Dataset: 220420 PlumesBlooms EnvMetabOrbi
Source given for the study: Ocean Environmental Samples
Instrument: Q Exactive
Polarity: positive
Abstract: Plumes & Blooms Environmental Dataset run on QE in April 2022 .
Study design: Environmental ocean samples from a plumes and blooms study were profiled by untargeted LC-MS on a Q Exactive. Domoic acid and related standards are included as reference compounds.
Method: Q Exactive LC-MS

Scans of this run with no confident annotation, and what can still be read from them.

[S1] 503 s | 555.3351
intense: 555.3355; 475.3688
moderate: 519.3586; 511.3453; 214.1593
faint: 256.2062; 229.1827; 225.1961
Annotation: Mass differences fit HCl to 519.3586, HPO3 to 475.3688. Tentative formulas, best first: C33H48ClN2O3+ 0.11.

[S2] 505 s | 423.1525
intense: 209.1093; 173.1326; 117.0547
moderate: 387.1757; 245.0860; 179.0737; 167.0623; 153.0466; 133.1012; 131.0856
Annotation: Mass differences fit HCl to 387.1757. Fragments with one fitting formula: 173.1326 C13H17+, 133.1012 C10H13+, 131.0856 C10H11+, 117.0547 C5H9O3+.

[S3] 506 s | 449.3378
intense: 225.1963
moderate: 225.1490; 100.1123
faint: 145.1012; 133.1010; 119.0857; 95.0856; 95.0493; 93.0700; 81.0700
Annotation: Best ion formula, uncertain: C26H45N2O4+.
Assigned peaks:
  81.0700 = C6H9+
  95.0856 = C7H11+
  100.1123 = C6H14N+
  119.0857 = C9H11+
  133.1010 = C10H13+
  145.1012 = C11H13+
  225.1490 = C13H21O3+
  225.1963 = C13H25N2O+

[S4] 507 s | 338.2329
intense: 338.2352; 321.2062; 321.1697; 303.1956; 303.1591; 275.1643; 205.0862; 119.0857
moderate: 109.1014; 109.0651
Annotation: Mass differences fit NH3 to 321.2062, H2O + NH3 to 303.1956. Fragments with one fitting formula: 119.0857 C9H11+, 109.1014 C8H13+, 109.0651 C7H9O+.

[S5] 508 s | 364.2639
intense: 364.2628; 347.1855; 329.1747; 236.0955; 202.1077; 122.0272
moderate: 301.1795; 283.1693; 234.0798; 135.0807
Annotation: Fragments with one fitting formula: 135.0807 C9H11O+.

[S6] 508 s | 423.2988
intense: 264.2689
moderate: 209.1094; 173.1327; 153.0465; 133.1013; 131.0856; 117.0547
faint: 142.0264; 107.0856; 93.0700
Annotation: Likely Sphingosyl PE (d18:1), CCCCCCCCCCCCCC=CC(O)C(N)COP(=O)(O)OCCN or a close isomer (C20H43N2O5P, [M+H]+).
Chance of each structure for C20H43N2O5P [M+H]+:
  Sphingosyl PE (d18:1), CCCCCCCCCCCCCC=CC(O)C(N)COP(=O)(O)OCCN, p=40%
  not listed, p=60%
Assigned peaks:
  93.0700 = C7H9+
  107.0856 = C8H11+
  131.0856 = C10H11+
  133.1013 = C10H13+
  142.0264 = C2H9NO4P+
  173.1327 = C13H17+
  264.2689 = C18H34N+

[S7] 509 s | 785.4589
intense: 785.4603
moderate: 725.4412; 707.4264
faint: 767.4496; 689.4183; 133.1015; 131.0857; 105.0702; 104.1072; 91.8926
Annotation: Mass differences fit H2O to 767.4496. Fragments with one fitting formula: 133.1015 C10H13+, 131.0857 C10H11+, 105.0702 C8H9+, 104.1072 C5H14NO+.

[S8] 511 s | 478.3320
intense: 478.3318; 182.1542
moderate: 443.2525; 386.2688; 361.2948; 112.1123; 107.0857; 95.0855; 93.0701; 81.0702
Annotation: Fragments with one fitting formula: 112.1123 C7H14N+, 107.0857 C8H11+, 95.0855 C7H11+, 93.0701 C7H9+, 81.0702 C6H9+.

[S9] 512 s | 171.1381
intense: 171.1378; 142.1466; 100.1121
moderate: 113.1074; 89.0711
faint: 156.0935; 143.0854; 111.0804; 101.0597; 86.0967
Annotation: C10H19O2+; most likely C10H18O2 as [M+H]+. No structure assigned. Much of the strong signal is not assigned to this ion.

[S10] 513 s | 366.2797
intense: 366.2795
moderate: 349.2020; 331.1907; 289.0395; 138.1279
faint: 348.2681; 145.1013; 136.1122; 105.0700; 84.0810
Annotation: Mass differences fit H2O to 348.2681. Fragments with one fitting formula: 145.1013 C11H13+, 138.1279 C9H16N+, 136.1122 C9H14N+, 105.0700 C8H9+, 84.0810 C5H10N+. Commonly read as 84.0810 (lysine or pipecolate immonium), though other structures fit.

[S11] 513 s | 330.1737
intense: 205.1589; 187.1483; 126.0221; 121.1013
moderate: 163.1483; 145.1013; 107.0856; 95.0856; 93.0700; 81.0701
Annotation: A weak lead: FA 14:3 amide of taurine, C16H27NO4S, [M+H]+.
Assigned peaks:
  81.0701 = C6H9+
  93.0700 = C7H9+
  95.0856 = C7H11+
  107.0856 = C8H11+
  121.1013 = C9H13+
  126.0221 = C2H8NO3S+
  145.1013 = C11H13+
  163.1483 = C12H19+
  187.1483 = C14H19+
  205.1589 = C14H21O+

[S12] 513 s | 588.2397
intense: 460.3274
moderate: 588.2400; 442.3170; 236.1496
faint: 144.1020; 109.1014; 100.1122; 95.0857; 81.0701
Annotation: Fragments with one fitting formula: 144.1020 C7H14NO2+, 100.1122 C6H14N+, 95.0857 C7H11+, 81.0701 C6H9+.

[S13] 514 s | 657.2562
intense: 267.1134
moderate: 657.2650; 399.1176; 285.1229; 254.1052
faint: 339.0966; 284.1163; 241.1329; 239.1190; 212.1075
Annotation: Best ion formula, uncertain: C35H37N4O9+.
Assigned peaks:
  212.1075 = C14H14NO+
  239.1190 = C15H15N2O+
  241.1329 = C15H17N2O+
  254.1052 = C15H14N2O2+•
  267.1134 = C16H15N2O2+
  285.1229 = C16H17N2O3+

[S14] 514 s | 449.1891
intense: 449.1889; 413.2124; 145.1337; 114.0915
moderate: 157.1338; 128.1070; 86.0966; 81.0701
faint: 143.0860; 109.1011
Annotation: Mass differences fit HCl to 413.2124. Fragments with one fitting formula: 157.1338 C8H17N2O+, 145.1337 C7H17N2O+, 143.0860 C11H11+, 128.1070 C7H14NO+, 114.0915 C6H12NO+, 109.1011 C8H13+, 86.0966 C5H12N+, 81.0701 C6H9+. Commonly read as 86.0966 (leucine or isoleucine immonium), though other structures fit.

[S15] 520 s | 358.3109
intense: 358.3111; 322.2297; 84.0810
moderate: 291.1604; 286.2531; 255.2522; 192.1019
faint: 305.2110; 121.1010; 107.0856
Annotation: Best ion formula, uncertain: C24H40NO+.
Assigned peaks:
  84.0810 = C5H10N+
  107.0856 = C8H11+
  121.1010 = C9H13+
  286.2531 = C20H32N+ (loss of C4H8O)
  358.3111 = C24H40NO+ precursor
